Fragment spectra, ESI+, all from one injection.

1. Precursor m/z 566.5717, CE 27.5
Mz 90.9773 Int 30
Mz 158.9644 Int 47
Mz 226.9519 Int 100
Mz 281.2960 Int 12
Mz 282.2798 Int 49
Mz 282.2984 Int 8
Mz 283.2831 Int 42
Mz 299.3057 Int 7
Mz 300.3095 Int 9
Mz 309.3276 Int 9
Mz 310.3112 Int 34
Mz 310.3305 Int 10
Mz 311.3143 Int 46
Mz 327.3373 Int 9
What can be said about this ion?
The ion is C36H73N2O2+. The selected precursor is its M+1 isotope peak. The spectrum may be mixed. Retention time: 14.0 min.

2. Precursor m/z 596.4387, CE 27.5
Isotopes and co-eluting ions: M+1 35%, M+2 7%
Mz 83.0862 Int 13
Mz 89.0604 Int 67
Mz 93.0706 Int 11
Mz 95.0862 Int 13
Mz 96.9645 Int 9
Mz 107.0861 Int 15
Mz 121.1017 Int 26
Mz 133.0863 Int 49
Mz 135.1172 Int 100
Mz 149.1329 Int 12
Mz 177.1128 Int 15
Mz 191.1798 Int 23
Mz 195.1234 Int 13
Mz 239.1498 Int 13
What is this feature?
Tentative composition C30H62NO10+. Retention time: 14.1 min.

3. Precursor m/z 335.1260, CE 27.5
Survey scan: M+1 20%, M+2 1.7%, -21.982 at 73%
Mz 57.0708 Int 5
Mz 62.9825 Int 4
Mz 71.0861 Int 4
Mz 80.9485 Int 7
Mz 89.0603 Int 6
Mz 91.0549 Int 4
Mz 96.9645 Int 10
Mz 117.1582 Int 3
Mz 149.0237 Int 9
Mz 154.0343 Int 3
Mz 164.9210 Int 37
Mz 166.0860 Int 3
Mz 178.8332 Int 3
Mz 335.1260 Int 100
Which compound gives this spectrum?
The ion is C19H20NaO4+. This ion alone may not settle the call. Retention time: 14.0 min.

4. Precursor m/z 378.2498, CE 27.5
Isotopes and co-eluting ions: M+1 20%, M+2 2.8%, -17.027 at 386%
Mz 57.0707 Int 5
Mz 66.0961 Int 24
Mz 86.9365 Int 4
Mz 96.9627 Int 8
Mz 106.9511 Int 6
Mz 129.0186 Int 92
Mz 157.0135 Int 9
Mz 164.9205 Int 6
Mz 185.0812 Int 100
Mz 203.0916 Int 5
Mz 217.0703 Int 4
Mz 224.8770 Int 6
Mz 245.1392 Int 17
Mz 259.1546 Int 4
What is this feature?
[M+NH4]+ of C18H32O7, probably Tributyl citrate, CCCCOC(=O)CC(O)(CC(=O)OCCCC)C(=O)OCCCC. Class: Carboxylic acids and derivatives. Retention time: 14.2 min.
Ranked candidates for C18H32O7 [M+NH4]+: Tributyl citrate, CCCCOC(=O)CC(O)(CC(=O)OCCCC)C(=O)OCCCC: 0.71; tris(2-methylpropyl) 2-hydroxypropane-1,2,3-tricarboxylate, CC(C)COC(=O)CC(O)(CC(=O)OCC(C)C)C(=O)OCC(C)C: 0.05; dibutyl 2-(1-butylperoxyethenyl)-2-hydroxybutanedioate, C=C(OOCCCC)C(O)(CC(=O)OCCCC)C(=O)OCCCC: 0.03; none of these: 0.21

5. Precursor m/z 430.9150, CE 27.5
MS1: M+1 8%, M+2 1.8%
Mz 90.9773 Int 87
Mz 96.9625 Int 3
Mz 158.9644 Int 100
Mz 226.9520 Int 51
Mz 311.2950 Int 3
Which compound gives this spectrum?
Reads as salt cluster ion (C6H6O12Na7+). Retention time: 14.1 min.

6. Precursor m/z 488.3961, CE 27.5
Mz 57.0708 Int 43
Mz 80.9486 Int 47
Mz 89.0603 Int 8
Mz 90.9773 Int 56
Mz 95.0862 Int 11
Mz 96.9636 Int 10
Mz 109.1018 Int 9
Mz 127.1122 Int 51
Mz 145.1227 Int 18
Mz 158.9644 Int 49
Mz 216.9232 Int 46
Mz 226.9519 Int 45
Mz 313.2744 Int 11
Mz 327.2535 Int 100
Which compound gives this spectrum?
Peaks explained: 327.2535 C19H35O4+, 127.1122 C8H15O+. Tentative composition C27H54NO6+. The spectrum may be mixed. Retention time: 14.2 min.

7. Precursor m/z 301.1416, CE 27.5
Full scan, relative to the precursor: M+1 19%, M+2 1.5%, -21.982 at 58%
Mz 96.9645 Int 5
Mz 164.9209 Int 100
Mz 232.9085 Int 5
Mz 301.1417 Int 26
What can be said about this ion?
The ion is C16H22NaO4+. This ion alone may not settle the call. Some main peaks are unassigned, so the spectrum may be mixed. Retention time: 14.0 min.

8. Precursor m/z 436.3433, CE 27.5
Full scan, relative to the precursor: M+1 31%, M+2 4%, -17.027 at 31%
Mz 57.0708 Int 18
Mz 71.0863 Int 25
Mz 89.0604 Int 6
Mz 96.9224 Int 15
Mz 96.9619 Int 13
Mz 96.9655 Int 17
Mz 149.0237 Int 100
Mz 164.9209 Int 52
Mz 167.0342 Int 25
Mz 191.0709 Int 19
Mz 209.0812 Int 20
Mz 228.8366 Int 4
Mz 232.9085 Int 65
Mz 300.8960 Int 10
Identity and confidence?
[M+NH4]+ of C26H42O4; a weak lead is Diisononyl phthalate, CC(C)CCCCCCOC(=O)c1ccccc1C(=O)OCCCCCCC(C)C or something close to it. Class: Benzene and substituted derivatives. Retention time: 14.0 min.
Ranked candidates for C26H42O4 [M+NH4]+: Diisononyl phthalate, CC(C)CCCCCCOC(=O)c1ccccc1C(=O)OCCCCCCC(C)C: 0.26; 3-O-pentadecyl 1-O-propyl benzene-1,3-dicarboxylate, CCCCCCCCCCCCCCCOC(=O)c1cccc(C(=O)OCCC)c1: 0.03; Dinonyl phthalate, CCCCCCCCCOC(=O)c1ccccc1C(=O)OCCCCCCCCC: 0.03; Octyl decyl phthalate, CCCCCCCCCCOC(=O)c1ccccc1C(=O)OCCCCCCCC: 0.03; none of these: 0.65

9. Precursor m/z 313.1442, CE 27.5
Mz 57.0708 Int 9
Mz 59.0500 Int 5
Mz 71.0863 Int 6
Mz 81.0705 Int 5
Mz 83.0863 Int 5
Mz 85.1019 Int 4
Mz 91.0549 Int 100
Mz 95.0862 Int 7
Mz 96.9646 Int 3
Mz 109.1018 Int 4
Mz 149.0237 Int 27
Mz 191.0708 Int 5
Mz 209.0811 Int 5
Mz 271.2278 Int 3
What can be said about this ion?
[M+H]+ of C19H20O4; probably Benzyl butyl phthalate, CCCCOC(=O)c1ccccc1C(=O)OCc1ccccc1 or a near isomer. Class: Benzene and substituted derivatives. The spectrum may be mixed. Retention time: 14.2 min.
Ranked candidates for C19H20O4 [M+H]+: Benzyl butyl phthalate, CCCCOC(=O)c1ccccc1C(=O)OCc1ccccc1: 0.89; none of these: 0.11

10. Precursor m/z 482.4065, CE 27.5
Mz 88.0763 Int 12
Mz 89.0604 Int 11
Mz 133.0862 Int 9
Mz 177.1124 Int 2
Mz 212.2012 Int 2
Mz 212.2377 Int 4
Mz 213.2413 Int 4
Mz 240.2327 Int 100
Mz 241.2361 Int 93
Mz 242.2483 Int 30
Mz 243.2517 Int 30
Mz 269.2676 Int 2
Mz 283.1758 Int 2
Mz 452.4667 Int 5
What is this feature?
The ion is C25H56NO7+. Class: Organooxygen compounds. This scan alone may not settle the call. The spectrum may be mixed. Retention time: 13.9 min.

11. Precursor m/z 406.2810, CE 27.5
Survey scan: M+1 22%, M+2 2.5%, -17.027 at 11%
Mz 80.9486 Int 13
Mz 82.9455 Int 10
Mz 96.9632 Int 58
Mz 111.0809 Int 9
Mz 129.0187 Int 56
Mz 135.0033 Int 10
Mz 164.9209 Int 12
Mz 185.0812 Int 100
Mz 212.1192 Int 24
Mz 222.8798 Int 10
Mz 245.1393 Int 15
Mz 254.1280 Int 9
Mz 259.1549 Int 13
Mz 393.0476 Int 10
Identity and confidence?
[M+NH4]+ of C20H36O7; a weak lead is CCCCCCOC(=O)C(O)(CC(=O)OCCCC)CC(=O)OCCCC or something close to it. Class: Carboxylic acids and derivatives. Retention time: 14.0 min.
Ranked candidates for C20H36O7 [M+NH4]+: CCCCCCOC(=O)C(O)(CC(=O)OCCCC)CC(=O)OCCCC: 0.41; CCCCCCOC(=O)CC(O)(CC(=O)OCCCC)C(=O)OCCCC (in silico): 0.07; none of these: 0.52

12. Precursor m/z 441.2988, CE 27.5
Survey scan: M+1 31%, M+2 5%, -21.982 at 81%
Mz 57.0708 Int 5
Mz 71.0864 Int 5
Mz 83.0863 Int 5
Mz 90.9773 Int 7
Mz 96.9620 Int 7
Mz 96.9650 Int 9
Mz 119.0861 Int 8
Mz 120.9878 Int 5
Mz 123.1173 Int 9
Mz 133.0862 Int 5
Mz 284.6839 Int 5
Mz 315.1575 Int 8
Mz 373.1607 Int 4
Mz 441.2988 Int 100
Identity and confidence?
Tentative composition C26H42NaO4+. This scan alone may not settle the call. Retention time: 14.0 min.

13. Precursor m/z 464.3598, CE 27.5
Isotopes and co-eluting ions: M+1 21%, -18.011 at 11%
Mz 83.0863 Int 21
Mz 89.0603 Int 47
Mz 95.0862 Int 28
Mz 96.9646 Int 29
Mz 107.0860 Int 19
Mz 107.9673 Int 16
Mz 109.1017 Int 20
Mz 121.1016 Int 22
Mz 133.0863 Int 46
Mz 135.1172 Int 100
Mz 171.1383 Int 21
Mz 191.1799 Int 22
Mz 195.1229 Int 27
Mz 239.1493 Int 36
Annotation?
Tentative composition C24H50NO7+. The call may need more than this one scan. Retention time: 14.0 min.
Ranked candidates for C24H46O7 [M+NH4]+: Tetraethylene glycol di(2-ethylhexanoate), CCCCC(CC)C(=O)OCCOCCOCCOCCOC(=O)C(CC)CCCC: 0.48; 2-[2-[2-(2-octanoyloxyethoxy)ethoxy]ethoxy]ethyl octanoate, CCCCCCCC(=O)OCCOCCOCCOCCOC(=O)CCCCCCC: 0.03; none of these: 0.49

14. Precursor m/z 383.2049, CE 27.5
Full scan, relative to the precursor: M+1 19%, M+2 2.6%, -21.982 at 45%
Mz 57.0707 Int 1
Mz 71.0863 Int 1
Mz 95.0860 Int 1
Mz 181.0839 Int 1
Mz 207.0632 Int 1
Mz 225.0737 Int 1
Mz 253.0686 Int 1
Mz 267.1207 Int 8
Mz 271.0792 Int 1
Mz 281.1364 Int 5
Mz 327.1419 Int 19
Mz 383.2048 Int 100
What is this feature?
[M+Na]+ of C18H32O7, probably Tributyl citrate, CCCCOC(=O)CC(O)(CC(=O)OCCCC)C(=O)OCCCC. Class: Carboxylic acids and derivatives. Retention time: 13.9 min.
Ranked candidates for C18H32O7 [M+Na]+: Tributyl citrate, CCCCOC(=O)CC(O)(CC(=O)OCCCC)C(=O)OCCCC: 0.89; tris(2-methylpropyl) 2-hydroxypropane-1,2,3-tricarboxylate, CC(C)COC(=O)CC(O)(CC(=O)OCC(C)C)C(=O)OCC(C)C: 0.06; none of these: 0.05

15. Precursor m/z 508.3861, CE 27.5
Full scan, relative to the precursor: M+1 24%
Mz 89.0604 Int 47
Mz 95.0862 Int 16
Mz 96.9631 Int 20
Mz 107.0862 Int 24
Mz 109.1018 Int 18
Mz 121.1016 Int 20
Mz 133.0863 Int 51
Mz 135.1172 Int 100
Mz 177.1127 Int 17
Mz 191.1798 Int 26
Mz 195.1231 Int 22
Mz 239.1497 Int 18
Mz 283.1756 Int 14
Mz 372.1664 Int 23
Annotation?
Likely formula C26H50O8 ([M+NH4]+, ion C26H54NO8+). Retention time: 14.0 min.

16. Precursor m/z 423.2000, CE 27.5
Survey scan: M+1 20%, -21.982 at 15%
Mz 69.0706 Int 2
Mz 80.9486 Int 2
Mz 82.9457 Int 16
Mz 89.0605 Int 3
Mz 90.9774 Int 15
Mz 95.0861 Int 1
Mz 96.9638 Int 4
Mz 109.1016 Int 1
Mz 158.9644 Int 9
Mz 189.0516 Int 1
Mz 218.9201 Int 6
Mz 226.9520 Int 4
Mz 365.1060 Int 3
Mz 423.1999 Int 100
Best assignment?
The ion is C20H32NaO8+. This ion alone may not settle the call. Retention time: 14.2 min.

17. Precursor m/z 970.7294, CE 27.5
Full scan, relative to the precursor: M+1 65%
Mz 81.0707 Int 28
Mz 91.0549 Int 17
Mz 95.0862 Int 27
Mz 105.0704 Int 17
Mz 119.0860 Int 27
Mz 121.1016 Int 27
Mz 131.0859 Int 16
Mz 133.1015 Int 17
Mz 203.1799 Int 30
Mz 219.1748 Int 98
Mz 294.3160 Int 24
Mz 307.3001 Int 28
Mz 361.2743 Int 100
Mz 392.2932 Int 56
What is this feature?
Small ions: 121.1016 C9H13+, 119.0860 C9H11+, 95.0862 C7H11+. Retention time: 14.1 min.

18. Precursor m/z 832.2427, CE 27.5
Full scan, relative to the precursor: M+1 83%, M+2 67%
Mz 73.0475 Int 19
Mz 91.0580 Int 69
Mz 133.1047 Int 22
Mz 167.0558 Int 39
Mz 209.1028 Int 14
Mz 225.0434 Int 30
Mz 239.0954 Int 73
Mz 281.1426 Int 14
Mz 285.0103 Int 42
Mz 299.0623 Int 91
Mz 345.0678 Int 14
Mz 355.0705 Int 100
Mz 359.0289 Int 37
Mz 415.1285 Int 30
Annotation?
Reads as siloxane background ion. Retention time: 14.2 min.

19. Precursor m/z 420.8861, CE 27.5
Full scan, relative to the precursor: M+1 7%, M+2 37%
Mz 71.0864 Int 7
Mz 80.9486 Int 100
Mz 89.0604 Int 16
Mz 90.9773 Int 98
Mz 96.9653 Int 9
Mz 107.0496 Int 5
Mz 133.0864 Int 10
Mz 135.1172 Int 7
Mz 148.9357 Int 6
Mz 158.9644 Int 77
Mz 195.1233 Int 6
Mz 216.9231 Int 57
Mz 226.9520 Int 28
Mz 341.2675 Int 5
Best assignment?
Reads as inorganic or metal-containing ion. Retention time: 14.2 min.

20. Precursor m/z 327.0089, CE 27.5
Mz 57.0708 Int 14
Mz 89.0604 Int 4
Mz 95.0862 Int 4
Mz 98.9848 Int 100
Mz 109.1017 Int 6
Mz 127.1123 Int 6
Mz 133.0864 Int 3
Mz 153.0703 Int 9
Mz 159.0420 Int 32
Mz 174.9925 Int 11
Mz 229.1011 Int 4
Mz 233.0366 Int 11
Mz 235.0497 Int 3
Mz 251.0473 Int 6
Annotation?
Tentative composition C9H19Cl3O4P+. The spectrum may be mixed. Retention time: 14.2 min.

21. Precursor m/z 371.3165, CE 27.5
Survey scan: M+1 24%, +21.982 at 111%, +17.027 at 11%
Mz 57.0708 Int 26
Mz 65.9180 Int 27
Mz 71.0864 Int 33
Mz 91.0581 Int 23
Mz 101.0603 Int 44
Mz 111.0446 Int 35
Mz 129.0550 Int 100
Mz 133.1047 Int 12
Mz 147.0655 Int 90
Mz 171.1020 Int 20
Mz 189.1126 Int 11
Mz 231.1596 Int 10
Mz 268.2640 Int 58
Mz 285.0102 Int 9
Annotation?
Assigned ions: 147.0655 C6H11O4+, 129.0550 C6H9O3+, 111.0446 C6H7O2+, 101.0603 C5H9O2+. Tentatively Di(2-ethylhexyl) adipate, CCCCC(CC)COC(=O)CCCCC(=O)OCC(CC)CCCC (C22H42O4, [M+H]+). Class: Fatty Acyls. Retention time: 14.1 min.
Ranked candidates for C22H42O4 [M+H]+: Di(2-ethylhexyl) adipate, CCCCC(CC)COC(=O)CCCCC(=O)OCC(CC)CCCC: 0.67; Dioctyl adipate, CCCCCCCCOC(=O)CCCCC(=O)OCCCCCCCC: 0.08; none of these: 0.25

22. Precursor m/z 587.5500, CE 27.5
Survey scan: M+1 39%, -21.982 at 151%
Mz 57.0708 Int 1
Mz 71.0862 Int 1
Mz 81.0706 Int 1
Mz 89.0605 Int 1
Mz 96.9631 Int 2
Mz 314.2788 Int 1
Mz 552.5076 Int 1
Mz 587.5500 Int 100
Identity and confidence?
The ion is C36H72N2NaO2+. This ion alone may not settle the call. Retention time: 14.0 min.

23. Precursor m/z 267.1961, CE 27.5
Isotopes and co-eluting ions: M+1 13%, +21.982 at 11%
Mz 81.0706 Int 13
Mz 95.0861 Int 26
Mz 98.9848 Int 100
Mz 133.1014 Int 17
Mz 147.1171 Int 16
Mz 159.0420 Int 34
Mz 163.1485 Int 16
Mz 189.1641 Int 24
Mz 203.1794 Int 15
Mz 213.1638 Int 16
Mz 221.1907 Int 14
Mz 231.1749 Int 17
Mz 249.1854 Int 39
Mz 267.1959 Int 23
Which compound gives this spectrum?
The ion is C16H27O3+. Retention time: 14.2 min.

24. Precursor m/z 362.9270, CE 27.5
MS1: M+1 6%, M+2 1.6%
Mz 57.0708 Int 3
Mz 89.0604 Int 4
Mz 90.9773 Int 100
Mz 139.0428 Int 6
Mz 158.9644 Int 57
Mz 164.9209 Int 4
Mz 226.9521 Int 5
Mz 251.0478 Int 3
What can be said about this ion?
Reads as salt cluster ion (C5H5O10Na6+). Retention time: 14.3 min.

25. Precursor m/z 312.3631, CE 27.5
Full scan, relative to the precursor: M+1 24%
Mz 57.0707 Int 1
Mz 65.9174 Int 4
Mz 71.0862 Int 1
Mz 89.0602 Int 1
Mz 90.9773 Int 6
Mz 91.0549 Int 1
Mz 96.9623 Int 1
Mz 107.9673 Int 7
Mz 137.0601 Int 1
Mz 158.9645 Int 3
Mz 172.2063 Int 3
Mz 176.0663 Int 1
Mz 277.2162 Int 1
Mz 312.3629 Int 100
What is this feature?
Tentative composition C21H46N+. The call may need more than this one scan. Retention time: 14.2 min.

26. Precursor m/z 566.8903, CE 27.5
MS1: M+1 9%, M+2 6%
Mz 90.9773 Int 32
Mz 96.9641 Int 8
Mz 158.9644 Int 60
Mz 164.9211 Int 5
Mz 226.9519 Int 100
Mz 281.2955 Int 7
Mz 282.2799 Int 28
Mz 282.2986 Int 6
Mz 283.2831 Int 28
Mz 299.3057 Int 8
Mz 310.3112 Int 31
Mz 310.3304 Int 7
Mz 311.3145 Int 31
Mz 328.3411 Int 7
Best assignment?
Reads as salt cluster ion (C8O8F12Na5+). Retention time: 14.2 min.

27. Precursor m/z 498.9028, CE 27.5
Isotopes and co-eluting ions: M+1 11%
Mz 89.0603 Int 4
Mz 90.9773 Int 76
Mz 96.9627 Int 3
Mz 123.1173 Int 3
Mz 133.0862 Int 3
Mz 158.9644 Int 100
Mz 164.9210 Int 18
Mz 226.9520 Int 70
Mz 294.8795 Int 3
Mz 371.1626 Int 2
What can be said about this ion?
Reads as inorganic or metal-containing ion. Retention time: 14.2 min.

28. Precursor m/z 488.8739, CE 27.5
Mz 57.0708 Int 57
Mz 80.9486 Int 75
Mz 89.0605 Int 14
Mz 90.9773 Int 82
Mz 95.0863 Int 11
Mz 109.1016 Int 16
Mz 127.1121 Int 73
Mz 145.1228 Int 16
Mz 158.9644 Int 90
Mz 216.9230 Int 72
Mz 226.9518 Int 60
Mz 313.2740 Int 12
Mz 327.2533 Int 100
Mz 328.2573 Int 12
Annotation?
Reads as salt cluster ion (C6O6ClF9Na5+). The spectrum may be mixed. Retention time: 14.2 min.

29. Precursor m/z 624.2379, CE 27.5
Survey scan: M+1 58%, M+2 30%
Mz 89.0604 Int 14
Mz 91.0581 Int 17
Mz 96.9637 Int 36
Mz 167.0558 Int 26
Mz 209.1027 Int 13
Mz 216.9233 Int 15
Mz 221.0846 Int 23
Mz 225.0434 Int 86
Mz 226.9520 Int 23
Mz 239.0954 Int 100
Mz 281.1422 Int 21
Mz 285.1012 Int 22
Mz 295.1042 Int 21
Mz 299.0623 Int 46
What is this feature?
Reads as siloxane background ion. Retention time: 14.3 min.

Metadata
Species: Homo sapiens
Instrument: Thermo Q Exactive Orbitrap
This injection: clinical group: healthy; material: adipose tissue; extract: acetonitrile phase (polar lipids); sample source: Gluteal WAT; chromatography: Reversed phase; Thermo Accucore C18 (150 x 2.1mm,2.6um); extraction phase: ACN
Title: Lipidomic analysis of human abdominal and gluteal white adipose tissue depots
